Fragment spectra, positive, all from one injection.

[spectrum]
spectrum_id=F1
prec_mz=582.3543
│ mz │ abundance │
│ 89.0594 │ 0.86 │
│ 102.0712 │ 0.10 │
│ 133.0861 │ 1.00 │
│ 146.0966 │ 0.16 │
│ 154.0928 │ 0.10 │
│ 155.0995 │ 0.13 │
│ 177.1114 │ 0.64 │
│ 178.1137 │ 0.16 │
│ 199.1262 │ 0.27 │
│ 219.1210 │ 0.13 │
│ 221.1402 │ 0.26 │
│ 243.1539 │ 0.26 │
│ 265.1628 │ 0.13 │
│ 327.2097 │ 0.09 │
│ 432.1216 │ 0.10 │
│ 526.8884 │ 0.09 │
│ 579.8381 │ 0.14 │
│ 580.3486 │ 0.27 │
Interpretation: Fragments with one fitting formula: 146.0966 C10H12N+, 133.0861 C6H13O3+, 89.0594 C4H9O2+. Retention 213 s.

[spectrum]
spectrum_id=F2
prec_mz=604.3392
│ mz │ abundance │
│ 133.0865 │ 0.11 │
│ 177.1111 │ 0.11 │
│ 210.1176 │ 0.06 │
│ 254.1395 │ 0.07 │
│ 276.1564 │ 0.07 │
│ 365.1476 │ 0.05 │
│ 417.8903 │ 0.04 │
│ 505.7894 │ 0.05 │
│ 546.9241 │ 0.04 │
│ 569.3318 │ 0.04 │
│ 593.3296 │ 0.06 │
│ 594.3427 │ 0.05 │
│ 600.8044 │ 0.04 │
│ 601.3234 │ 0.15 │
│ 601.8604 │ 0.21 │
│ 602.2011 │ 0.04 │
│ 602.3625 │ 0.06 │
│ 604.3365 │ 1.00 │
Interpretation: Fragments with one fitting formula: 133.0865 C6H13O3+. Retention 213 s.

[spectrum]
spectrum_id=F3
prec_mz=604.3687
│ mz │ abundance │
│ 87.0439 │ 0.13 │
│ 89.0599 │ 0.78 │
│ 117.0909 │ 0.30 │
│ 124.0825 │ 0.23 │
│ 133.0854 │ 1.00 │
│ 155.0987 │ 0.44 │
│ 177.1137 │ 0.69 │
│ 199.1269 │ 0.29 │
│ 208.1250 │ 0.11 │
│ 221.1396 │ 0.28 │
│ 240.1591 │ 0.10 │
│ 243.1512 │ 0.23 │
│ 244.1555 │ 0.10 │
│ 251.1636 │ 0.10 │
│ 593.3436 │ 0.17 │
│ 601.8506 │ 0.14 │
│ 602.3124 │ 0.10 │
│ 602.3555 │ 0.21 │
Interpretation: Tentative composition C30H54NO11+. A better scan would help confirm this. Retention 215 s.
Annotated peaks: 251.1636 = C15H23O3+ | 240.1591 = C13H22NO3+ | 221.1396 = C13H19NO2+• | 208.1250 = C16H16+• | 177.1137 = C11H15NO+• | 133.0854 = C6H13O3+ | 117.0909 = C6H13O2+ | 89.0599 = C4H9O2+ | 87.0439 = C4H7O2+

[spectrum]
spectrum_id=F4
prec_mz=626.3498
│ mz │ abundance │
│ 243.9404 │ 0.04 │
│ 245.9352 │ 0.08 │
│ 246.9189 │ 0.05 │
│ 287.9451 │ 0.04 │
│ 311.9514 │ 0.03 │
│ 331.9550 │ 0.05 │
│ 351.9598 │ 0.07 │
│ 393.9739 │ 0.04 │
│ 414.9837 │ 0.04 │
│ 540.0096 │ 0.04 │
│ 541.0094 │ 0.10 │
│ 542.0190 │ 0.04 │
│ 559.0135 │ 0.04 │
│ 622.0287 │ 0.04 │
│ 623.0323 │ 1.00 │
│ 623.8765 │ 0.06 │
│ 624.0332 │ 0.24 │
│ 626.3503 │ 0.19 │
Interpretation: Tentative composition C30H53NNaO11+. This ion alone may not settle the call. Much of the strong signal is not assigned to this ion. Retention 216 s.

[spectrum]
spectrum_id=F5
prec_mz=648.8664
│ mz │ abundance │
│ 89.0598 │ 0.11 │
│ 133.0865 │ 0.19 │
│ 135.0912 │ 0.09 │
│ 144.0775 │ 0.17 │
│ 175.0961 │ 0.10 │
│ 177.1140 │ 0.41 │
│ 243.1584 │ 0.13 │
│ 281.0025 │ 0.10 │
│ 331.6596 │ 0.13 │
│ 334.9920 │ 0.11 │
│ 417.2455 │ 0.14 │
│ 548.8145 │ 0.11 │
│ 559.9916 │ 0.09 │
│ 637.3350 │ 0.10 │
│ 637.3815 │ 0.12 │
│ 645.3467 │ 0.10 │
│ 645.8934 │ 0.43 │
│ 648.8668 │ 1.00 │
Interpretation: Fragments with one fitting formula: 135.0912 C8H11N2+, 133.0865 C6H13O3+, 89.0598 C4H9O2+. Retention 218 s.

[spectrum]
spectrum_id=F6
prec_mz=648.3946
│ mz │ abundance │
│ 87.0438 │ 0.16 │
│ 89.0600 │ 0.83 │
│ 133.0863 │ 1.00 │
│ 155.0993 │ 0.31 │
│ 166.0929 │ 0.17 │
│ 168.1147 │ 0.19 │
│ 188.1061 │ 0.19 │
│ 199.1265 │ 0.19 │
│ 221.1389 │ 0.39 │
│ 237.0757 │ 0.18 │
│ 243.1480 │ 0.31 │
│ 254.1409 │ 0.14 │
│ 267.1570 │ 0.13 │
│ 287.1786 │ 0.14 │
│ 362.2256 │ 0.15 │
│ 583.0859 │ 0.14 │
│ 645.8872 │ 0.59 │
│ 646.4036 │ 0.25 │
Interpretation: Tentative composition C32H58NO12+. Retention 218 s.
Annotated peaks: 287.1786 = C22H23+ | 267.1570 = C15H23O4+ | 237.0757 = C12H13O5+ | 221.1389 = C10H21O5+ | 188.1061 = C12H14NO+ | 133.0863 = C6H13O3+ | 89.0600 = C4H9O2+ | 87.0438 = C4H7O2+
Structure candidates for C32H54O12 [M+NH4]+, most likely first: CCCCOCCOCCOCCOCCOC(=O)c1ccc(C(=O)OCCOCCOCCOCCOCCCC)cc1 12% | something else 88%

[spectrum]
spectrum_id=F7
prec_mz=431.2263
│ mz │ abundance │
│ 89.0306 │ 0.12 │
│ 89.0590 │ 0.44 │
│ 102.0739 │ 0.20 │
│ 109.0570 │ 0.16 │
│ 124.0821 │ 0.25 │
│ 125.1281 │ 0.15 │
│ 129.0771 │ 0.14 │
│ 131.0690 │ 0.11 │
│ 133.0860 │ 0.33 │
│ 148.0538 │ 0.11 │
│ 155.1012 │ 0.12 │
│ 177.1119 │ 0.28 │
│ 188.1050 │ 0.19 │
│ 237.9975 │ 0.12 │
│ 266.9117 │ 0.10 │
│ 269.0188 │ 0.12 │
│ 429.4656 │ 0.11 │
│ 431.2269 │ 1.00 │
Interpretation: Tentative composition C19H36NaO9+. This ion alone may not settle the call. Retention 218 s.

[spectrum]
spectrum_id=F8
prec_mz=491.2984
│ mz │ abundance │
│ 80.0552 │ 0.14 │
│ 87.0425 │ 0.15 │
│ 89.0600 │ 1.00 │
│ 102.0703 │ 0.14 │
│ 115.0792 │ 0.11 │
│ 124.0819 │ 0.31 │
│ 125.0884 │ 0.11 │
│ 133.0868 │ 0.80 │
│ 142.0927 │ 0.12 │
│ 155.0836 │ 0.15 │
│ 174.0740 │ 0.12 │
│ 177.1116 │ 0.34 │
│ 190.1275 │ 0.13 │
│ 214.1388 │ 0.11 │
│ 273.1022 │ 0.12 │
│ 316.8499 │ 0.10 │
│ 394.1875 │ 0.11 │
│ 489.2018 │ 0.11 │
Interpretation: Tentative composition C28H43O7+. A better scan would help confirm this. Retention 225 s.

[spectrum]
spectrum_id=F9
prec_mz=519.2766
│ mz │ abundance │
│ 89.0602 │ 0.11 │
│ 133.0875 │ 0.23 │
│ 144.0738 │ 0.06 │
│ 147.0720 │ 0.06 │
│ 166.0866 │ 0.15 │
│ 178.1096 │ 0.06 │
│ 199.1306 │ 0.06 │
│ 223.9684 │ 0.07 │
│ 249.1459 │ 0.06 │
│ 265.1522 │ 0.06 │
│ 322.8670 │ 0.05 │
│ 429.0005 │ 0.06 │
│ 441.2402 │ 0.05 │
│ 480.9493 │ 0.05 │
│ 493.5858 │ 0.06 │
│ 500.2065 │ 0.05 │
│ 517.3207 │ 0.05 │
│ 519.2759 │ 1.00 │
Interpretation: Tentative composition C25H43O11+. A better scan would help confirm this. Retention 226 s.

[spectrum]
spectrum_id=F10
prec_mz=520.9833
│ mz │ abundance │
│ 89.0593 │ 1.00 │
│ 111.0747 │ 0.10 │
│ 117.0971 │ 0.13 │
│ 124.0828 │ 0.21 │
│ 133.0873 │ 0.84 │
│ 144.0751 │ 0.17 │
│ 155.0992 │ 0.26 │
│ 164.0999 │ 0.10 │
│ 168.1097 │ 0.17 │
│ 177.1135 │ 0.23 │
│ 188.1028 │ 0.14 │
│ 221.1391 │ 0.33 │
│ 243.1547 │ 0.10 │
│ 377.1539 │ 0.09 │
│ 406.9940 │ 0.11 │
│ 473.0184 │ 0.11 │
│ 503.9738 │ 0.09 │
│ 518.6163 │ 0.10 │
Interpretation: Fragments with one fitting formula: 89.0593 C4H9O2+. Retention 228 s.

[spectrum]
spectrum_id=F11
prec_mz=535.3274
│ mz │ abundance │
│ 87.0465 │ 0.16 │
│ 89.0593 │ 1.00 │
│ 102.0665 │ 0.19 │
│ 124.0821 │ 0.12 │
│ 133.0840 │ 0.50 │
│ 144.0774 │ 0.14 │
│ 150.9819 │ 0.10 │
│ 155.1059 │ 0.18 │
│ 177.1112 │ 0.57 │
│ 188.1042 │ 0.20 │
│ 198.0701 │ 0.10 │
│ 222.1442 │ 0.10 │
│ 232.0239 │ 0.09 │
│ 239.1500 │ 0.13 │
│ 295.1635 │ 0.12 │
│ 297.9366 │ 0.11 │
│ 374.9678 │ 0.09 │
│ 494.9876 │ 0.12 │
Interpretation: Tentative composition C30H47O8+. A better scan would help confirm this. Retention 229 s.
Annotated peaks: 155.1059 = C9H15O2+

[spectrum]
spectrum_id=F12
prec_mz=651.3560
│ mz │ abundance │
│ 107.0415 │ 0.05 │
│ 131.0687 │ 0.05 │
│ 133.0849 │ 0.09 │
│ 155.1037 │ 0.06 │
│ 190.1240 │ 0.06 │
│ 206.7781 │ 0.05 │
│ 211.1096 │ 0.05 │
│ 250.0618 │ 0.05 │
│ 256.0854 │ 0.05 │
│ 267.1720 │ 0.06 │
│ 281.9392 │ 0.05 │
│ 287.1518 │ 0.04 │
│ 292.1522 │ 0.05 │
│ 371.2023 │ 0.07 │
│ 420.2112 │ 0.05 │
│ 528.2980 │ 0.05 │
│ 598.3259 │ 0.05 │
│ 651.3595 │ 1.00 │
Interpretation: Tentative composition C29H56NaO14+. This ion alone may not settle the call. Retention 234 s.

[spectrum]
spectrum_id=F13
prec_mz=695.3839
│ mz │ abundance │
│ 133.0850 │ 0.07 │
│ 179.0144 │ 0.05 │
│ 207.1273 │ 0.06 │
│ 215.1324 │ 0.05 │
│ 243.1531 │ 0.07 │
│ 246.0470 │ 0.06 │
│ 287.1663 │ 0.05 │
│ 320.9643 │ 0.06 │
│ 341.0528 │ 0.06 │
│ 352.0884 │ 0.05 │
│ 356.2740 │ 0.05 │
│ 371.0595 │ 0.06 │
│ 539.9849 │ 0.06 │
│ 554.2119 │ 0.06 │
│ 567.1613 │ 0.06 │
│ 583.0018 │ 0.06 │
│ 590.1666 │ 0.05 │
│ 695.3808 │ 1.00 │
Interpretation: Tentative composition C31H60NaO15+. This ion alone may not settle the call. Retention 235 s.

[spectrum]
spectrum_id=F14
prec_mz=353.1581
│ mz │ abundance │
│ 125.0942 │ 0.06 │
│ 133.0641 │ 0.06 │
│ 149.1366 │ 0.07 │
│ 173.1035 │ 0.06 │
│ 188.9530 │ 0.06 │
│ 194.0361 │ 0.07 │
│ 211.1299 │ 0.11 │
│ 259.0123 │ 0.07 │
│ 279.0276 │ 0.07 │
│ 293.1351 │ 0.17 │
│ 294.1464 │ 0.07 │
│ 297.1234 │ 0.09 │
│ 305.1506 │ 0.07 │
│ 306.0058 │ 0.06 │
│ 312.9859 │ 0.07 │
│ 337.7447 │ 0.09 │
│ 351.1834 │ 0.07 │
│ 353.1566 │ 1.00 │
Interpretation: Tentative composition C16H26NaO7+. A better scan would help confirm this. Retention 252 s.

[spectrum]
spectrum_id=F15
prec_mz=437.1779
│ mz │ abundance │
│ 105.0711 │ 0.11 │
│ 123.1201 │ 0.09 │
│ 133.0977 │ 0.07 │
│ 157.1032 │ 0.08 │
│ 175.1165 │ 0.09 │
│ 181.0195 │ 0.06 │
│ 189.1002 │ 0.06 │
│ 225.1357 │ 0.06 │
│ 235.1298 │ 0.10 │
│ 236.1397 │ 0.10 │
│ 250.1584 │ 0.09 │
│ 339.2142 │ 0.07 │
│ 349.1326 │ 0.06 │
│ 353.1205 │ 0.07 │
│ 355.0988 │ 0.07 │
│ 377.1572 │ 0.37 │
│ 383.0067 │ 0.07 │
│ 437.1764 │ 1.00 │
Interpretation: Tentative composition C20H30NaO9+. Retention 252 s.

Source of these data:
Sample origin: Homo sapiens
MS platform: maXis
Study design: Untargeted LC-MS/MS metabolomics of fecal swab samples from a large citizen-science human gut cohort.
Clinical group: unhealthy (not otherwise specified)
Material: feces
Extract: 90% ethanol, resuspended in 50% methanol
Project: AmericanGut3K dataset
Keywords: Fecal
MassIVE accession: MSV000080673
